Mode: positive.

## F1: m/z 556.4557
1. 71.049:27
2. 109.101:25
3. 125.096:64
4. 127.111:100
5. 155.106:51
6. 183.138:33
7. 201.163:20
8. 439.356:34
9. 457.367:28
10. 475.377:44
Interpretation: Formula candidates: C32H62NO6+, score 0.83. The first would be C32H58O6 as [M+NH4]+. Under C32H62NO6+: assigned ions: 475.377 C30H51O4+, 457.367 C30H49O3+, 439.356 C30H47O2+, 201.163 C15H21+, 183.138 C11H19O2+, 155.106 C9H15O2+, 127.111 C8H15O+, 125.096 C8H13O+, 109.101 C8H13+, 71.049 C4H7O+. Observed at 6.3 min.

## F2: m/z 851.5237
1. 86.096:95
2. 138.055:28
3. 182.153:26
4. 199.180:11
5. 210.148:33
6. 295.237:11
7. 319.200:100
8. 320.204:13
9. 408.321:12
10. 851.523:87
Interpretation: Fragments with one fitting formula: 138.055 C7H8NO2+, 86.096 C5H12N+. Observed at 5.7 min.

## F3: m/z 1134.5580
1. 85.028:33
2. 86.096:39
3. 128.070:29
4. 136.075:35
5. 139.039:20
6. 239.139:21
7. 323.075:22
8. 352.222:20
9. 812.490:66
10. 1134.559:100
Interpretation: Fragments with one fitting formula: 139.039 C7H7O3+, 136.075 C8H10NO+, 128.070 C6H10NO2+, 86.096 C5H12N+, 85.028 C4H5O2+. Observed at 5.8 min.

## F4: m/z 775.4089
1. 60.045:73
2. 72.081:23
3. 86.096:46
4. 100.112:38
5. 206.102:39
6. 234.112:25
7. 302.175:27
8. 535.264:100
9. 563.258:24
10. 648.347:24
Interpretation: Fragments with one fitting formula: 100.112 C6H14N+, 86.096 C5H12N+, 72.081 C4H10N+, 60.045 C2H6NO+. Observed at 6.1 min.

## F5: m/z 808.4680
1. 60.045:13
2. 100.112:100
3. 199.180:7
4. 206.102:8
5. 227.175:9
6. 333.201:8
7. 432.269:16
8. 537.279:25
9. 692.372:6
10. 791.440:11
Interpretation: Losses from the precursor: NH3 to 791.440. Fragments with one fitting formula: 100.112 C6H14N+, 60.045 C2H6NO+. Observed at 6.4 min.

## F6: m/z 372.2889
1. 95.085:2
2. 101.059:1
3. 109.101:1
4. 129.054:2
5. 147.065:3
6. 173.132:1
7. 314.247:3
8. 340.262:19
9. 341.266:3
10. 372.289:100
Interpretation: Tentative composition C24H38NO2+. (p = 0.87). Observed at 5.7 min.
Peaks: 95.085: C7H11+; 101.059: C5H9O2+; 109.101: C8H13+; 173.132: C13H17+; 314.247: C21H32NO+ (C3H6O lost); 340.262: C23H34NO+ (CH4O lost); 372.289: C24H38NO2+ precursor

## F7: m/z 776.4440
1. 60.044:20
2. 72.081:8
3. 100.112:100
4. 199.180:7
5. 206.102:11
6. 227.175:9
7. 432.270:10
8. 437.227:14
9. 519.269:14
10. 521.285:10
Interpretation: Fragments with one fitting formula: 100.112 C6H14N+, 72.081 C4H10N+, 60.044 C2H6NO+. Observed at 6.5 min.

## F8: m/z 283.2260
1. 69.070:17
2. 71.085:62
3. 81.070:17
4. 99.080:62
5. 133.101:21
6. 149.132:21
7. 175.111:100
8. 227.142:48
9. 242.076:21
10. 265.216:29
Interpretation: Likely formula C17H30O3 ([M+H]+, ion C17H31O3+). (p = 0.91). Observed at 6.7 min.
Peaks: 69.070: C5H9+; 71.085: C5H11+; 81.070: C6H9+; 99.080: C6H11O+; 133.101: C10H13+; 149.132: C11H17+; 265.216: C17H29O2+ (H2O lost)

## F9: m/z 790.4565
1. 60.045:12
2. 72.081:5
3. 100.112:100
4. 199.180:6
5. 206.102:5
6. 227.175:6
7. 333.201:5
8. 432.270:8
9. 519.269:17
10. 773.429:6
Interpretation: Fragments with one fitting formula: 100.112 C6H14N+, 72.081 C4H10N+, 60.045 C2H6NO+. Observed at 6.8 min.

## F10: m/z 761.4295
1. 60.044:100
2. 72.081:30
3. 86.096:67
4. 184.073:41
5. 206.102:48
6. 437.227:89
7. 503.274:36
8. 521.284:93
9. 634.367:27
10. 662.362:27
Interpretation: Fragments with one fitting formula: 86.096 C5H12N+, 72.081 C4H10N+, 60.044 C2H6NO+. Observed at 6.1 min.

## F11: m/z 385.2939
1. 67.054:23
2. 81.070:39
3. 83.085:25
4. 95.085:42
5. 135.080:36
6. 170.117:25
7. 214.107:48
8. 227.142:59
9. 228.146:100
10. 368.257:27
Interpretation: Tentative composition C22H41O5+. This ion alone may not settle the call. (p = 0.73). Observed at 6.0 min.
Peaks: 67.054: C5H7+; 81.070: C6H9+; 83.085: C6H11+; 95.085: C7H11+; 135.080: C9H11O+

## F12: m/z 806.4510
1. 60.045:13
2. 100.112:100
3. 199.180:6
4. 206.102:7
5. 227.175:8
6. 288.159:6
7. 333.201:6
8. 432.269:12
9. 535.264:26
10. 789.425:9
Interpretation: Fragments with one fitting formula: 100.112 C6H14N+, 60.045 C2H6NO+. Observed at 6.5 min.

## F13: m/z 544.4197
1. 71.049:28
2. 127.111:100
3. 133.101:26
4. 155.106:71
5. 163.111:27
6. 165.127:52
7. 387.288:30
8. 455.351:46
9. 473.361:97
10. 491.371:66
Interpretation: Formula candidates: C30H58NO7+, score 0.81. Under C30H58NO7+: fragment formulas: 491.371 C30H51O5+, 473.361 C30H49O4+, 455.351 C30H47O3+, 165.127 C11H17O+, 163.111 C11H15O+, 155.106 C9H15O2+, 133.101 C10H13+, 127.111 C8H15O+, 71.049 C4H7O+. Observed at 5.6 min.

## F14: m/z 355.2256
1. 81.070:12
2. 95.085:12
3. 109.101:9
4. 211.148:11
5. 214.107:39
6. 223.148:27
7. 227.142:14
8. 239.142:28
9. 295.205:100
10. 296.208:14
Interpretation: Tentative composition C23H31O3+. (p = 0.76). Observed at 7.2 min.
Peaks: 81.070: C6H9+; 95.085: C7H11+; 109.101: C8H13+; 211.148: C16H19+; 223.148: C17H19+; 227.142: C16H19O+; 239.142: C17H19O+; 295.205: C21H27O+ (C2H4O2 lost)
Candidates, with the chance of each: CC=C(C)C1C(C)=CC2CC(C)C=C3C=C(COC(C)=O)C(=O)C1(C)C32 as [M+H]+: 0.06; CC=C(C)C1C(C)=CC2CC(C)CC3(O)C=C(COC(C)=O)C(=O)C1(C)C23 as [M+H-H2O]+: 0.04; something else: 0.90

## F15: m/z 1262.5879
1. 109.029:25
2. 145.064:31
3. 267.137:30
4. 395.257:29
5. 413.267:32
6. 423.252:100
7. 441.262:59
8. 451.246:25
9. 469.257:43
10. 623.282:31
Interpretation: No annotation. Observed at 7.1 min.

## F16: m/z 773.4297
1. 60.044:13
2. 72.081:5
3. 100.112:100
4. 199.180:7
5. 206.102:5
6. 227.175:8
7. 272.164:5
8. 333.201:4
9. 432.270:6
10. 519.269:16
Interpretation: Fragments with one fitting formula: 100.112 C6H14N+, 72.081 C4H10N+, 60.044 C2H6NO+. Observed at 6.8 min.

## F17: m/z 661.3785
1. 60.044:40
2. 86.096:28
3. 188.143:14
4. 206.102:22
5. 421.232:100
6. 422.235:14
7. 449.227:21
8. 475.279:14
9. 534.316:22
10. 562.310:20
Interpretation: Likely formula C34H52N4O9 ([M+H]+, ion C34H53N4O9+). (p = 0.71). Observed at 6.6 min.
Peaks: 60.044: C2H6NO+; 86.096: C5H12N+; 188.143: C13H18N+; 206.102: C8H16NO5+; 421.232: C22H33N2O6+; 449.227: C23H33N2O7+; 475.279: C26H39N2O6+; 534.316: C28H44N3O7+; 562.310: C29H44N3O8+ (C5H9NO lost)

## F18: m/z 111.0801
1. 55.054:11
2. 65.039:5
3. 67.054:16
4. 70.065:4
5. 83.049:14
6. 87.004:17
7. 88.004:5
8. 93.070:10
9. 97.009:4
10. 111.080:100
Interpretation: Losses from the precursor: H2O to 93.070, C2H4 to 83.049, C2H6O to 65.039. Fragments with one fitting formula: 93.070 C7H9+, 83.049 C5H7O+, 70.065 C4H8N+, 67.054 C5H7+, 65.039 C5H5+, 55.054 C4H7+. Observed at 6.8 min.

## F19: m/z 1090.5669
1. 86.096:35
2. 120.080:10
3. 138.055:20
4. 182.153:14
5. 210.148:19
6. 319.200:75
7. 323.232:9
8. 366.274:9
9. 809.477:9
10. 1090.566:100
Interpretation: Fragments with one fitting formula: 138.055 C7H8NO2+, 120.080 C8H10N+, 86.096 C5H12N+. Observed at 5.6 min.

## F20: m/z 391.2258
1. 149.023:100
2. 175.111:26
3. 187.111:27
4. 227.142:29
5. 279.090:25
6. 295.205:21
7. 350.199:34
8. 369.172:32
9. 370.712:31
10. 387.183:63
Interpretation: No annotation. Observed at 6.3 min.

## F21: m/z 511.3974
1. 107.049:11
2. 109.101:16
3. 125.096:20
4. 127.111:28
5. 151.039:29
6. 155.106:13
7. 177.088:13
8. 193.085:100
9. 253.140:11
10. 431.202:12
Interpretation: Likely formula C30H54O6 ([M+H]+, ion C30H55O6+). A better scan would help confirm this. (p = 0.85). Observed at 5.6 min.
Peaks: 107.049: C7H7O+; 109.101: C8H13+; 125.096: C8H13O+; 127.111: C8H15O+; 151.039: C8H7O3+; 155.106: C9H15O2+; 193.085: C11H13O3+

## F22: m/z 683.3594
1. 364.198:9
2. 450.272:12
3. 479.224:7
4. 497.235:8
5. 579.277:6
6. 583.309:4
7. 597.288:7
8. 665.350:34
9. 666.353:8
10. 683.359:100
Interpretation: Tentative composition C34H52N4NaO9+. This ion alone may not settle the call. (p = 0.81). Observed at 6.6 min.
Peaks: 364.198: C20H27N3NaO2+; 450.272: C25H37N3NaO3+; 497.235: C24H34N4NaO6+; 579.277: C29H40N4NaO7+; 597.288: C29H42N4NaO8+ (C5H10O lost); 665.350: C34H50N4NaO8+ (H2O lost); 683.359: C34H52N4NaO9+ precursor

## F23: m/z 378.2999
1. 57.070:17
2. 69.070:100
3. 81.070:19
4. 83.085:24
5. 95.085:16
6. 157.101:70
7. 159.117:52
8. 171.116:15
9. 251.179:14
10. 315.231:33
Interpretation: Tentative composition C23H40NO3+. (p = 0.68). Observed at 6.8 min.
Peaks: 57.070: C4H9+; 69.070: C5H9+; 81.070: C6H9+; 83.085: C6H11+; 95.085: C7H11+; 157.101: C12H13+; 159.117: C12H15+; 171.116: C13H15+; 315.231: C21H31O2+ (C2H9NO lost)

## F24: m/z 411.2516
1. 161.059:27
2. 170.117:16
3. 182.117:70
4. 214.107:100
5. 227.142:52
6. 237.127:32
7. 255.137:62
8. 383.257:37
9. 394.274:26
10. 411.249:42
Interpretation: Tentative composition C26H35O4+. (p = 0.78). Observed at 6.0 min.
Peaks: 161.059: C10H9O2+; 227.142: C16H19O+; 237.127: C17H17O+; 255.137: C17H19O2+; 383.257: C25H35O3+ (CO lost); 411.249: C26H35O4+ precursor

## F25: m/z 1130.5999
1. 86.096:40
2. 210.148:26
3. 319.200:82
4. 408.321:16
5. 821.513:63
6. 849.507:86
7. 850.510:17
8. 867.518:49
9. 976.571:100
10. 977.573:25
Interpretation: Fragments with one fitting formula: 86.096 C5H12N+. Observed at 5.7 min.

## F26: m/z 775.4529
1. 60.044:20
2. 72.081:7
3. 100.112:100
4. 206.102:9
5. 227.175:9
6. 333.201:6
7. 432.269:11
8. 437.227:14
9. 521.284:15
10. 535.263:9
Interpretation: Fragments with one fitting formula: 100.112 C6H14N+, 72.081 C4H10N+, 60.044 C2H6NO+. Observed at 6.3 min.

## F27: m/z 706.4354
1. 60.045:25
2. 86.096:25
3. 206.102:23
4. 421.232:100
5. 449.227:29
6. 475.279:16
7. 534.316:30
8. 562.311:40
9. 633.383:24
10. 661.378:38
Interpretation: Losses from the precursor: C2H7N to 661.378. Fragments with one fitting formula: 86.096 C5H12N+, 60.045 C2H6NO+. Observed at 6.6 min.

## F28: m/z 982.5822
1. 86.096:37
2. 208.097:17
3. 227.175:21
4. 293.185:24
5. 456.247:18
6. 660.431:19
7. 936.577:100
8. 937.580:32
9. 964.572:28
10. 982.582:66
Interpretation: Losses from the precursor: H2O to 964.572, CH2O2 to 936.577. Fragments with one fitting formula: 86.096 C5H12N+. Observed at 5.8 min.

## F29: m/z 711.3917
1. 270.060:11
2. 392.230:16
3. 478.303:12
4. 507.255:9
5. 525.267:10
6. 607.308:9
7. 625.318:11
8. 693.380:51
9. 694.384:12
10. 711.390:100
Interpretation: Losses from the precursor: H2O to 693.380. Formula candidates: C36H56N4NaO9+, score 0.32. Observed at 7.1 min.

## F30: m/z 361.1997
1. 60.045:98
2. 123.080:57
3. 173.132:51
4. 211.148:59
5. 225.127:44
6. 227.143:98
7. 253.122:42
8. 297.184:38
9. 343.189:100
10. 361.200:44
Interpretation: Likely formula C21H28O5 ([M+H]+, ion C21H29O5+). (p = 0.73). Observed at 6.3 min.
Peaks: 123.080: C8H11O+; 173.132: C13H17+; 211.148: C16H19+; 225.127: C16H17O+; 227.143: C16H19O+; 297.184: C20H25O2+ (CH2O2 + H2O lost); 343.189: C21H27O4+ (H2O lost); 361.200: C21H29O5+ precursor

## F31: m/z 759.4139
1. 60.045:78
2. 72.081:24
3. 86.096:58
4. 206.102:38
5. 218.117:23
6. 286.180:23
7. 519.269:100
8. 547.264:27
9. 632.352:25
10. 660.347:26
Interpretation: Fragments with one fitting formula: 86.096 C5H12N+, 72.081 C4H10N+, 60.045 C2H6NO+. Observed at 6.5 min.

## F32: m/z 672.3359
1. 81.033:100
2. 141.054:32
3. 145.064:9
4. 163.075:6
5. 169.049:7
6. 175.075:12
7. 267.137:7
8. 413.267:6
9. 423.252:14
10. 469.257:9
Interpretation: Formula candidates: C36H50NO11+, score 0.59. Under C36H50NO11+: fragments: 469.257 C28H37O6+, 423.252 C27H35O4+, 413.267 C26H37O4+, 267.137 C18H19O2+, 175.075 C11H11O2+, 169.049 C8H9O4+, 163.075 C10H11O2+, 145.064 C10H9O+, 141.054 C7H9O3+, 81.033 C5H5O+. Observed at 6.7 min.

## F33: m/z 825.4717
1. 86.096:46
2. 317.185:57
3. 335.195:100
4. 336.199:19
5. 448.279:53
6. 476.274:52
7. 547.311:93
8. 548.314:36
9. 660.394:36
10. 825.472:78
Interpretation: Fragments with one fitting formula: 86.096 C5H12N+. Observed at 5.6 min.

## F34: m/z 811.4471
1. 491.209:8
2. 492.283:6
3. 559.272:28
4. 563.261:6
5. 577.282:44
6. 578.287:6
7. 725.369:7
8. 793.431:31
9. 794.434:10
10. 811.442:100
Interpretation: Tentative composition C38H68NO17+. The selected precursor is its M+1 isotope peak. Observed at 6.6 min.

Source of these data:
Organism: Alternaria
Mass spectrometer: Q Exactive
Material: fungal culture extract
Extract: ethyl acetate
Time: 3 weeks
Method: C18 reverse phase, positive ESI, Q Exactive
Data set: Chemical and Genetic Fungal Diversity
Keywords: LCMS, ALTERNARIA
